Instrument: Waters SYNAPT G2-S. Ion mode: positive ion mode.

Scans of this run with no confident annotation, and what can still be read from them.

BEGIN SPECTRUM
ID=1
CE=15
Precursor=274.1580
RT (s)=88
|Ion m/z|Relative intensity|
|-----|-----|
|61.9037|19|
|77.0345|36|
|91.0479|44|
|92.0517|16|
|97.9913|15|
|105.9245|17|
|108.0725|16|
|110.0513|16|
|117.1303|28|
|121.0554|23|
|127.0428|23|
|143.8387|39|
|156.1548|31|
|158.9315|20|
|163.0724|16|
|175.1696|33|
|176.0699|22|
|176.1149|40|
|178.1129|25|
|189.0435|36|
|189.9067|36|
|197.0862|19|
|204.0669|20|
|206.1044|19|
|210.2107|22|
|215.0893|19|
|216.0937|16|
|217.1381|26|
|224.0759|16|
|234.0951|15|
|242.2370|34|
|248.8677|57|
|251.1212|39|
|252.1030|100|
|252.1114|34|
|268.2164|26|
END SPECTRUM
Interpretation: Likely multiply charged ion. Another ion of the same compound would help confirm this.

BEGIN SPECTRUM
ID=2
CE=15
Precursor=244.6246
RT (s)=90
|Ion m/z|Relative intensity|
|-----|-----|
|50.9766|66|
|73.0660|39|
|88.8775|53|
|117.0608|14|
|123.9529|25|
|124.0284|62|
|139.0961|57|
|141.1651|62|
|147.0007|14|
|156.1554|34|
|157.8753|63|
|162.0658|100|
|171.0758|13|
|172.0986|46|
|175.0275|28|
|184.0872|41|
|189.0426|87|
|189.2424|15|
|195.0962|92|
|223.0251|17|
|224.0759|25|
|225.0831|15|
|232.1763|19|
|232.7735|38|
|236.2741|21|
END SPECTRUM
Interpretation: Likely multiply charged ion. Another ion of the same compound would help confirm this.

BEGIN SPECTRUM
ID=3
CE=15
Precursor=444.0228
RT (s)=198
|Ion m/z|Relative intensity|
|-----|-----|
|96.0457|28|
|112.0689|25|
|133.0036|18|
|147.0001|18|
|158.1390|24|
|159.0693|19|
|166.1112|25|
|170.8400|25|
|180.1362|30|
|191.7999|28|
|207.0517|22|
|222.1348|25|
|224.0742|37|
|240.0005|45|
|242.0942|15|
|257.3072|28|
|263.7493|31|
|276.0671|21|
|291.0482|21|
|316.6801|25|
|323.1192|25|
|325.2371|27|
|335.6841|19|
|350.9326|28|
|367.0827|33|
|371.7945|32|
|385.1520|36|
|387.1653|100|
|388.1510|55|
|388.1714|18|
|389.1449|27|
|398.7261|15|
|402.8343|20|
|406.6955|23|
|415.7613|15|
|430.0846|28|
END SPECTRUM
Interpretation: By mass alone: 96.0457 C5H6NO+.

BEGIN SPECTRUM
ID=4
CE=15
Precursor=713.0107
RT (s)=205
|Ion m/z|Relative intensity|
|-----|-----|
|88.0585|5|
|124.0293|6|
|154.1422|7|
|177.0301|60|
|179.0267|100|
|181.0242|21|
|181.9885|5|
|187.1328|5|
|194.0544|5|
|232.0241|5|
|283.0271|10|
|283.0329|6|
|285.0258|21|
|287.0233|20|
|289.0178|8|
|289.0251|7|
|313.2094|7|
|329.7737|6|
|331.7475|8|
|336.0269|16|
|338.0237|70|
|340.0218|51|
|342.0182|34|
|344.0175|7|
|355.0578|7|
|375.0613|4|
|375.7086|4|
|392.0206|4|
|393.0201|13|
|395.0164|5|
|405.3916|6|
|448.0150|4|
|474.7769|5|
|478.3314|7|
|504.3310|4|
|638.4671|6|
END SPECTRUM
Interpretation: Tentative formulas, best first: C30H18O19P+ (85% of fragment height).

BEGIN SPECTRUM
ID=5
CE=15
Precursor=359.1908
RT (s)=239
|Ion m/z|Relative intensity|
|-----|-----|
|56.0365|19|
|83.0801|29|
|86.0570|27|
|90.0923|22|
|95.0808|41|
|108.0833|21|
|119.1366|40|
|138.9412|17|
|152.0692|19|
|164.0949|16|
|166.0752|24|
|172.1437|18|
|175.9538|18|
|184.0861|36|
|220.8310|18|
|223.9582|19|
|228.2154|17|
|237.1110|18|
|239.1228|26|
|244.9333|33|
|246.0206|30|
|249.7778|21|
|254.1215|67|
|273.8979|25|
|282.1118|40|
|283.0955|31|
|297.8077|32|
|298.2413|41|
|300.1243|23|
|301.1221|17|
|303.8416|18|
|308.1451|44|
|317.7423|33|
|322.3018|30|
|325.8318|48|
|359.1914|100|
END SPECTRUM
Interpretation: By mass alone: 90.0923 C4H12NO+.

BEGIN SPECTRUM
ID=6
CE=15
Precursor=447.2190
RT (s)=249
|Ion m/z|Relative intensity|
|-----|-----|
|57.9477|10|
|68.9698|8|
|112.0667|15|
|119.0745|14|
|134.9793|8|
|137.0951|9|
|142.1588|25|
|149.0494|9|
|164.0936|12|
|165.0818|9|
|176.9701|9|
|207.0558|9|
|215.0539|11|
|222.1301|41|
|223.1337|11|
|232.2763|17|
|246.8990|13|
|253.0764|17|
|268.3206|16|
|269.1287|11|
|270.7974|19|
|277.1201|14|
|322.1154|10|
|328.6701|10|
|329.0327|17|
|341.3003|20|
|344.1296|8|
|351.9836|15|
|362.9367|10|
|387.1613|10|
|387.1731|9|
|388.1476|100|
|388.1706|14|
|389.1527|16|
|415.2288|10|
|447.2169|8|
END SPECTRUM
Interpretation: Precursor loses C3H9N to 388.1476. By mass alone: 142.1588 C9H20N+.

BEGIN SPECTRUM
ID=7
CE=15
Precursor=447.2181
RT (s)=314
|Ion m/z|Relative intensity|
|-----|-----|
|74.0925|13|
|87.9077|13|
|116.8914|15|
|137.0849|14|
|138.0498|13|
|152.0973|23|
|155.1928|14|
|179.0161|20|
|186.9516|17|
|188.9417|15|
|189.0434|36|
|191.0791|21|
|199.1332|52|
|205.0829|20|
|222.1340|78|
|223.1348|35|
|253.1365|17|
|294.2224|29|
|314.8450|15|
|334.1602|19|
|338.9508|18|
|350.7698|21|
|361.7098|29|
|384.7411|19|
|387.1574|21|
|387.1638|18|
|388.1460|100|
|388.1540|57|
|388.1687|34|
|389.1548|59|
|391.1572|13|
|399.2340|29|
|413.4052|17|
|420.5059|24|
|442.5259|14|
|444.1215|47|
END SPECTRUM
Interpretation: Precursor loses C4H8 to 391.1572, C3H9N to 388.1460.

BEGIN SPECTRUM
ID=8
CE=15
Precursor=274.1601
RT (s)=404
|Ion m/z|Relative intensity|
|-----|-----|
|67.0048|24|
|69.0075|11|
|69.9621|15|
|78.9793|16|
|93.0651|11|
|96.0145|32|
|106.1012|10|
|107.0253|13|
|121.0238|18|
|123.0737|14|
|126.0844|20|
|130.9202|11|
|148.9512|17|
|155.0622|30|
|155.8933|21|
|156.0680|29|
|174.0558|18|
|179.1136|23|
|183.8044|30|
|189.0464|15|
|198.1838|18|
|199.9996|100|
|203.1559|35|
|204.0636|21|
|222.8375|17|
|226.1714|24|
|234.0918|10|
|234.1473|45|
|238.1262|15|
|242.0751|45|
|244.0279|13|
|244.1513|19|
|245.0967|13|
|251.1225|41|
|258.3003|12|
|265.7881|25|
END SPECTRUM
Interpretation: Precursor loses CH2O to 244.1513. By mass alone: 69.0075 C2HN2O+.

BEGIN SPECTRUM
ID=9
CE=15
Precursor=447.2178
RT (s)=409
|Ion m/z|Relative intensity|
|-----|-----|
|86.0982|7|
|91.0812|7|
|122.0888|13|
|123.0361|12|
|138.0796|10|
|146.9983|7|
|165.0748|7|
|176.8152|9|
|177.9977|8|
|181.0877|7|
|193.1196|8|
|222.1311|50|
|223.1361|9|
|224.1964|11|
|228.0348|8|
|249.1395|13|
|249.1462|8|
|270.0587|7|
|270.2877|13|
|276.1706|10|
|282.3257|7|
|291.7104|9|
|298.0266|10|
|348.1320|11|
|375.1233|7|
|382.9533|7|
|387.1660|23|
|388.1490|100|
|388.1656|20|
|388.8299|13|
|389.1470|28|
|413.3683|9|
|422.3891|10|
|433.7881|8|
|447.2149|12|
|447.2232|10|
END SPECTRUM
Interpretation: No confident match or formula.

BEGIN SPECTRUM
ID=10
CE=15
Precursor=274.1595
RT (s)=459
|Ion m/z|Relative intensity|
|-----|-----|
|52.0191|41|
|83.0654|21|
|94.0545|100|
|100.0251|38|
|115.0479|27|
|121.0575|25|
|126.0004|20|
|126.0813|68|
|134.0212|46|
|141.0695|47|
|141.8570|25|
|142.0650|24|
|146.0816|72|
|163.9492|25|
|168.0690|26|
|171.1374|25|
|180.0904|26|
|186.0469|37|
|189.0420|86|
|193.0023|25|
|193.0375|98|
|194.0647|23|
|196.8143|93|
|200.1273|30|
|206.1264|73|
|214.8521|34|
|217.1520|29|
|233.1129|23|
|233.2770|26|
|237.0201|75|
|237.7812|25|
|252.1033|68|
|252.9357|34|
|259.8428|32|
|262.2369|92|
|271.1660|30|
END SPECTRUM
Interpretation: By mass alone: 52.0191 C3H2N+.

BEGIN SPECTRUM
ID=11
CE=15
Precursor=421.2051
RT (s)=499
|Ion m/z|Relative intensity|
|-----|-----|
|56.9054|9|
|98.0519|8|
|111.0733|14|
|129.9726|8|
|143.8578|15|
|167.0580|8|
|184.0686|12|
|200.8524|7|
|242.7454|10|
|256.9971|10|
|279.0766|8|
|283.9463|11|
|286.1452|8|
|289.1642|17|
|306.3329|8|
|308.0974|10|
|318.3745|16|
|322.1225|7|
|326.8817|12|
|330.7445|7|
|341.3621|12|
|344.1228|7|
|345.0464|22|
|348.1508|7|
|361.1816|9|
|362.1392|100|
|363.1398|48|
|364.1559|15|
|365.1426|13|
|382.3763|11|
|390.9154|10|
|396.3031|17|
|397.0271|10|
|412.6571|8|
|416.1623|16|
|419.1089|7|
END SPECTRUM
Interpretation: Precursor loses C4H8 to 365.1426, C5H8O4 to 289.1642.

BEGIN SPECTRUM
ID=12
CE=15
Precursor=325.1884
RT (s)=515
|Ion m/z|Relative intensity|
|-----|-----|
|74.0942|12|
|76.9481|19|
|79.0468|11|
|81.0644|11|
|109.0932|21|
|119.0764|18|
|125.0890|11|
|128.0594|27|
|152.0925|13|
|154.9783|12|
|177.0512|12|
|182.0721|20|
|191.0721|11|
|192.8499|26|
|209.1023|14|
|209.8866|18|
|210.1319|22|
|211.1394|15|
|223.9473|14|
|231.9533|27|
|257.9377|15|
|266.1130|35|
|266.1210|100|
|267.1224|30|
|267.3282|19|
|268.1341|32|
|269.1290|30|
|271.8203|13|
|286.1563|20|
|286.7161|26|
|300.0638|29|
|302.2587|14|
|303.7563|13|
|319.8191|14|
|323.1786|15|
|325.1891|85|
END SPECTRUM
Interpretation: Precursor loses C3H9N to 266.1130. By mass alone: 74.0942 C4H12N+.

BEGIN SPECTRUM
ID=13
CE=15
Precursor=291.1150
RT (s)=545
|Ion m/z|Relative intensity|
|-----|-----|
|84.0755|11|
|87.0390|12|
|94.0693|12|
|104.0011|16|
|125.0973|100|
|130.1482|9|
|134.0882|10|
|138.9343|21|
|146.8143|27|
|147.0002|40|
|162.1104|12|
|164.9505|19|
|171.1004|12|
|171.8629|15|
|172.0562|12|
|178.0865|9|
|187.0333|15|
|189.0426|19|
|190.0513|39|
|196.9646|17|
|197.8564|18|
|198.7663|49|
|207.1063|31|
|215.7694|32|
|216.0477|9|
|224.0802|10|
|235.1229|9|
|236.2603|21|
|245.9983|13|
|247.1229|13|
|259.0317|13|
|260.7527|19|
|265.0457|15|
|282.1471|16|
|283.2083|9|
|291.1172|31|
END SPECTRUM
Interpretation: Precursor loses CO2 to 247.1229. By mass alone: 125.0973 C8H13O+.

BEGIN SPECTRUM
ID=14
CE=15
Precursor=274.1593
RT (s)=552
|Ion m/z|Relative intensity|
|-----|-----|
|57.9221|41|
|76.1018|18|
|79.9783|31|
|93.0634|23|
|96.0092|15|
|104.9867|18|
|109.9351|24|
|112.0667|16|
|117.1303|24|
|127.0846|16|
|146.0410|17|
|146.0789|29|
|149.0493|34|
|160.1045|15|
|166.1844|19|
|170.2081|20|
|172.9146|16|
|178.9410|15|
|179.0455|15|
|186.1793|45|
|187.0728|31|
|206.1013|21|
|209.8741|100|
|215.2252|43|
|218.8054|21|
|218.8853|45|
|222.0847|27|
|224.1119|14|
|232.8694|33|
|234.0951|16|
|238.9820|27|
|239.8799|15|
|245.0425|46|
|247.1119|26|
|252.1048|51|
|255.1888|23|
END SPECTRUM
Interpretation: By mass alone: 96.0092 C4H2NO2+.

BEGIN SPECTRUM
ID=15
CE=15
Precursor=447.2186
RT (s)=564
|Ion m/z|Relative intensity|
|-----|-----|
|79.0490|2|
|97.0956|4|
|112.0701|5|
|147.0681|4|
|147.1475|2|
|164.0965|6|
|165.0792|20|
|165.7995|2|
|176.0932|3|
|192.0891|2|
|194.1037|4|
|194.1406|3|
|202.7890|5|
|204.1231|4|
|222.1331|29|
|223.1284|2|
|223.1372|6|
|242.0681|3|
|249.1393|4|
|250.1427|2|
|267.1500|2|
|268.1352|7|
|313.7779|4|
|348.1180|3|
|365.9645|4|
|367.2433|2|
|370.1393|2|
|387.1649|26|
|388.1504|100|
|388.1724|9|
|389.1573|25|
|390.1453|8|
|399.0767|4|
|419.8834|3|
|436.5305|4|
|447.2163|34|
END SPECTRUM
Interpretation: Tentative formulas, best first: C24H32KN4O2+ (77% of fragment height). Top candidate: [M+K]+ of C24H32N4O2. Under C24H32KN4O2+: assigned ions: 389.1573 C22H26KN2O2+, 388.1724 C22H27KN3O+, 268.1352 C17H18NO2+, 222.1331 C10H21KN3+, 165.0792 C7H14KN2+.

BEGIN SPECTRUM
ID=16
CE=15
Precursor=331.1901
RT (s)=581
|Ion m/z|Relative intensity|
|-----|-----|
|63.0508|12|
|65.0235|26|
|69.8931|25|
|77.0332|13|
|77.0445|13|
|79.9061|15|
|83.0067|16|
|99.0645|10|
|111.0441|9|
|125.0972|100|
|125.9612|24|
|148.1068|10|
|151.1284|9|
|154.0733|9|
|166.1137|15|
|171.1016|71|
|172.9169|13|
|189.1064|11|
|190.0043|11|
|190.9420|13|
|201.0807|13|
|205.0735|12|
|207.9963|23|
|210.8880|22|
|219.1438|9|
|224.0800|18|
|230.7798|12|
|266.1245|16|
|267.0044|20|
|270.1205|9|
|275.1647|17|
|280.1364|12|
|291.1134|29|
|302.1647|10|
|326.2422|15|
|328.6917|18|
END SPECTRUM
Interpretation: Tentative composition C20H27O4+. Some main peaks are unassigned, so the spectrum may be mixed.
